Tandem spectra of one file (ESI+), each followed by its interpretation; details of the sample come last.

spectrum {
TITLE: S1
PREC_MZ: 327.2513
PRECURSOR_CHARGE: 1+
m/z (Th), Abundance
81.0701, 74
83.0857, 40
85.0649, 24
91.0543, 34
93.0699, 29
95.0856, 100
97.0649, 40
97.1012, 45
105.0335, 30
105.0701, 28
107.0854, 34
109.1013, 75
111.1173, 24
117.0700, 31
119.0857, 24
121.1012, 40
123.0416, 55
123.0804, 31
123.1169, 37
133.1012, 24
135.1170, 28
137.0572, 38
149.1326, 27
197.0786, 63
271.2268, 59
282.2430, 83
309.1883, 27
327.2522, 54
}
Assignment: Low-mass fragments fit 109.1013 C8H13+, 97.1012 C7H13+, 97.0649 C6H9O+, 95.0856 C7H11+, 81.0701 C6H9+. Observed at 5.0 min.

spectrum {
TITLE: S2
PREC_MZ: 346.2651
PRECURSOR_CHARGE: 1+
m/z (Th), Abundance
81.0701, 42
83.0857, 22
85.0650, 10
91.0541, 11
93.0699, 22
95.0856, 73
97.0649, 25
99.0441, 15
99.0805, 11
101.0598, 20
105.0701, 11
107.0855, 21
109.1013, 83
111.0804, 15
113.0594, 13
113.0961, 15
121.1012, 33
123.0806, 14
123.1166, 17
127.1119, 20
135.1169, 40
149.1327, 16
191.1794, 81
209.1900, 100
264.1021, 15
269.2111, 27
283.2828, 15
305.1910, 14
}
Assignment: Low-mass fragments fit 135.1169 C10H15+, 121.1012 C9H13+, 109.1013 C8H13+, 95.0856 C7H11+, 81.0701 C6H9+. Observed at 5.3 min.

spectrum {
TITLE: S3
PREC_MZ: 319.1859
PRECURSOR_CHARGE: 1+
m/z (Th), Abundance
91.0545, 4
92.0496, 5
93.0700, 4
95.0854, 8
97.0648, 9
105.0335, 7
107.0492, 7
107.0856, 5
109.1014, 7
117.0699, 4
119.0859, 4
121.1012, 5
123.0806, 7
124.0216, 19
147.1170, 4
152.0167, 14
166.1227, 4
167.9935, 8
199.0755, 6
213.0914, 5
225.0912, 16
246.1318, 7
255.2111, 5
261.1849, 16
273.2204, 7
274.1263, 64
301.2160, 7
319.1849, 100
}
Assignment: Low-mass fragments fit 109.1014 C8H13+, 107.0492 C7H7O+, 97.0648 C6H9O+, 95.0854 C7H11+, 92.0496 C6H6N+. Observed at 5.0 min.

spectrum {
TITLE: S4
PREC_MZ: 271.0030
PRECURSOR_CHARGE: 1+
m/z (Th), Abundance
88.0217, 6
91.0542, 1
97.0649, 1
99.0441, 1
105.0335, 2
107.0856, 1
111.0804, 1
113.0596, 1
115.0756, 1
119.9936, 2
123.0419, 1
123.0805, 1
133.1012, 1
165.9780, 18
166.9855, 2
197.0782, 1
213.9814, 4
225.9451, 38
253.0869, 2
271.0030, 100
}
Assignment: Likely inorganic or metal-containing ion. Confidence 0.80. Observed at 4.5 min.

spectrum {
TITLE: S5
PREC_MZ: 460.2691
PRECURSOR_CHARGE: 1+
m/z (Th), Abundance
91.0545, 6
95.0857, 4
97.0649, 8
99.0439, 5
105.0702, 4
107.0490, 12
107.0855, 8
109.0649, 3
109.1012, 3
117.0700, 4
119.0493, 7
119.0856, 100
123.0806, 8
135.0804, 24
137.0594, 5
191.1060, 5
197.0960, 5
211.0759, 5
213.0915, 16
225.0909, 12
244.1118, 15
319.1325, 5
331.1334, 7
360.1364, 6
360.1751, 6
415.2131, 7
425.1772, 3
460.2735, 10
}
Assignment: Ranked ion formulas (unconfirmed): C26H38NO6+ (score 0.64, explains 85%). If C26H38NO6+: fragments: 135.0804 C9H11O+, 119.0856 C9H11+. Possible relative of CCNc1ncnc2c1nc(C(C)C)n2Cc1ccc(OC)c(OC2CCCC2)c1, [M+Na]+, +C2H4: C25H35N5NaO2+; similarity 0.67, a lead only. Observed at 4.9 min.

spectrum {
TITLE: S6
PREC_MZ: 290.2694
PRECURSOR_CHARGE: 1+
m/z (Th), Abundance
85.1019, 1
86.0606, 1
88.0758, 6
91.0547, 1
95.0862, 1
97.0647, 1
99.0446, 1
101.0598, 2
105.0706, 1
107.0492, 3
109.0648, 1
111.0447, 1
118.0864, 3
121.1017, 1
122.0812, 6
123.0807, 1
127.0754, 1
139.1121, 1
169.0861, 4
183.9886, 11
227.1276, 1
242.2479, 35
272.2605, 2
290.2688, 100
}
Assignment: Peaks explained: 242.2479 C15H32NO+, 122.0812 C4H12NO3+, 118.0864 C5H12NO2+, 88.0758 C4H10NO+. Ion C16H36NO3+, likely [M+H]+ of C16H35NO3; structure open. Confidence 0.73. Observed at 4.4 min.

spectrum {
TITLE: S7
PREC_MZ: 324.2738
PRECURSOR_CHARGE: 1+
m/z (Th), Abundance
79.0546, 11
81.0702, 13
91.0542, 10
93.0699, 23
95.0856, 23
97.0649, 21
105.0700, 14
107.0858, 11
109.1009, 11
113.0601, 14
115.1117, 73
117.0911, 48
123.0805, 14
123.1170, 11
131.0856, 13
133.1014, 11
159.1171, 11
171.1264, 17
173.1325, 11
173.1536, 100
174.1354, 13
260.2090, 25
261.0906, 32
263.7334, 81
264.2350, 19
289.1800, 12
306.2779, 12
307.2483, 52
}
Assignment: Low-mass fragments fit 117.0911 C6H13O2+, 115.1117 C7H15O+, 97.0649 C6H9O+, 95.0856 C7H11+, 93.0699 C7H9+. Observed at 4.4 min.

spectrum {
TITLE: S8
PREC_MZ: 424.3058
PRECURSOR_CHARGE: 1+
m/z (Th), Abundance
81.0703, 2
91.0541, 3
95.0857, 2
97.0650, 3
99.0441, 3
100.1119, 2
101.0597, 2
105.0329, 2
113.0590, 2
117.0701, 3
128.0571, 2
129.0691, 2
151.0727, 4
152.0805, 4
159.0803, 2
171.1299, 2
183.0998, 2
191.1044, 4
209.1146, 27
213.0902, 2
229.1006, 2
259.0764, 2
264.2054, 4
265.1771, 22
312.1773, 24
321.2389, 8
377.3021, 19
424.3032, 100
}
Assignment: Low-mass fragments fit 117.0701 C9H9+, 99.0441 C5H7O2+, 97.0650 C6H9O+, 95.0857 C7H11+, 91.0541 C7H7+. Observed at 4.6 min.

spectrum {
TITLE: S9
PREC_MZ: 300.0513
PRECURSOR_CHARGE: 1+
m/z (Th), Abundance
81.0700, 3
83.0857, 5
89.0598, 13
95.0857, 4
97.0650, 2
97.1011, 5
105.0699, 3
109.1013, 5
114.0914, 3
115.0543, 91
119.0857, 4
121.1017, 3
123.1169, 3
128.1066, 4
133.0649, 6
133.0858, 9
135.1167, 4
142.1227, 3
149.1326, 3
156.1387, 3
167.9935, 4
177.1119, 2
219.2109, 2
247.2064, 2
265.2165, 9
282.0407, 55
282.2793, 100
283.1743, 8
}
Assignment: Mass differences fit H2O to 282.0407. Low-mass fragments fit 115.0543 C9H7+, 89.0598 C4H9O2+, 83.0857 C6H11+. Observed at 5.1 min.

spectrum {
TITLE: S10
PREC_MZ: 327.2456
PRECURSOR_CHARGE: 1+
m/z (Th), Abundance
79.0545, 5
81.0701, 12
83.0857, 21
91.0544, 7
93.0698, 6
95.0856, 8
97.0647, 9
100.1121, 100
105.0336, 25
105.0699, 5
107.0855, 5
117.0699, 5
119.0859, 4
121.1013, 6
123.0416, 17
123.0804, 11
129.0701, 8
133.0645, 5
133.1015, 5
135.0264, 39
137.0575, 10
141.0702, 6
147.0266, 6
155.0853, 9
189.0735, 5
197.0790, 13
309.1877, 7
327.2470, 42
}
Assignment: Low-mass fragments fit 100.1121 C6H14N+, 97.0647 C6H9O+, 95.0856 C7H11+, 83.0857 C6H11+, 81.0701 C6H9+. Observed at 4.5 min.

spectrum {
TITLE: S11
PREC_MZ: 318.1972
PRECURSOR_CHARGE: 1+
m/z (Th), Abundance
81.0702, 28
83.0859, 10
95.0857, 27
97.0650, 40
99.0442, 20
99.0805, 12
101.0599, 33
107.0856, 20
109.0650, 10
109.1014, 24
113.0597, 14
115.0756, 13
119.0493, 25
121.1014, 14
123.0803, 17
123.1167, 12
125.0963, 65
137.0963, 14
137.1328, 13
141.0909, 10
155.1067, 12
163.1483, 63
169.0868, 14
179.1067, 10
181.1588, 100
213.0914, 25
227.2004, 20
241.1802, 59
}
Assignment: Low-mass fragments fit 163.1483 C12H19+, 101.0599 C5H9O2+, 97.0650 C6H9O+, 95.0857 C7H11+, 81.0702 C6H9+. Observed at 4.8 min.

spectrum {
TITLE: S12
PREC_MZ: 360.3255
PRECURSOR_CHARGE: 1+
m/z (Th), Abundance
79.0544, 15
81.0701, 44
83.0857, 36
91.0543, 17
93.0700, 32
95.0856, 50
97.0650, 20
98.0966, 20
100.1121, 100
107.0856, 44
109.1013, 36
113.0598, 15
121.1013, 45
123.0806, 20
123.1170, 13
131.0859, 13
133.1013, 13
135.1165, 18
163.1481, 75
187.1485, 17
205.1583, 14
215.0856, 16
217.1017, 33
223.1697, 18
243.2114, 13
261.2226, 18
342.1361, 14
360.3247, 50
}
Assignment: Ion C24H42NO+, likely [M+H]+ of C24H41NO; structure open. Confidence 0.84. Observed at 5.1 min.

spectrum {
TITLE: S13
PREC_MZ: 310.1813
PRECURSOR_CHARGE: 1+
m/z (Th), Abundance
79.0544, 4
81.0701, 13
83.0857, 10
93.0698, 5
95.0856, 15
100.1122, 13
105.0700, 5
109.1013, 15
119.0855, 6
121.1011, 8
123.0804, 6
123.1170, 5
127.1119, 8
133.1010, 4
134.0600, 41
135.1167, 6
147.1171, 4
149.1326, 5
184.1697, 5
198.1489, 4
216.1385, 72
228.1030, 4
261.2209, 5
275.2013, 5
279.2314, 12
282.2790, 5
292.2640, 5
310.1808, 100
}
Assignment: Fragment formulas: 216.1385 C14H18NO+, 134.0600 C8H8NO+, 109.1013 C8H13+, 100.1122 C6H14N+, 95.0856 C7H11+, 81.0701 C6H9+. Best ion formula, uncertain: C20H24NO2+. Confidence 0.82. Observed at 5.3 min.

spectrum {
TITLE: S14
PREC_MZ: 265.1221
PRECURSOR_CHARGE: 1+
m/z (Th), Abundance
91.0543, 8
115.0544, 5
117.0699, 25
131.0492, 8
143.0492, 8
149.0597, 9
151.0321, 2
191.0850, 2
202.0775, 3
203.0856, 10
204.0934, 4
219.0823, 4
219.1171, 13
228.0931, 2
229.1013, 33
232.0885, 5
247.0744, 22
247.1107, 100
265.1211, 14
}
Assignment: Mass differences fit H2O to 247.1107, 2 H2O to 229.1013, CH2O2 to 219.1171. Fragment formulas: 229.1013 C18H13+, 219.1171 C17H15+, 203.0856 C16H11+, 117.0699 C9H9+. Ion formula C18H17O2+; adduct and structure open. Observed at 4.4 min.

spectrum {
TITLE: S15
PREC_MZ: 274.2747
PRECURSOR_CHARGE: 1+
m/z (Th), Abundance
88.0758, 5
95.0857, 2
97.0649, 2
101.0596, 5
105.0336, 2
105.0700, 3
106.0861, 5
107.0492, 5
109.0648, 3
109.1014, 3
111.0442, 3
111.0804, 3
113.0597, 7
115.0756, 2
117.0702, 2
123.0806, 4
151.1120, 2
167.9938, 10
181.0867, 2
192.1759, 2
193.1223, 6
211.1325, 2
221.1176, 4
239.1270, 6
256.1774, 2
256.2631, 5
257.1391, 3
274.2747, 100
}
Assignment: Mass differences fit H2O to 256.2631. Best ion formula, uncertain: C16H36NO2+. Observed at 4.6 min.

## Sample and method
Organism or sample type: Marinobacter
Acquired on: Q Exactive
Preparation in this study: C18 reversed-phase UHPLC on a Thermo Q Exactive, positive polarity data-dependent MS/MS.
Sample metadata: treatment: iron 3 mM
Title: Bacterial inhibitory zone exp 20190118
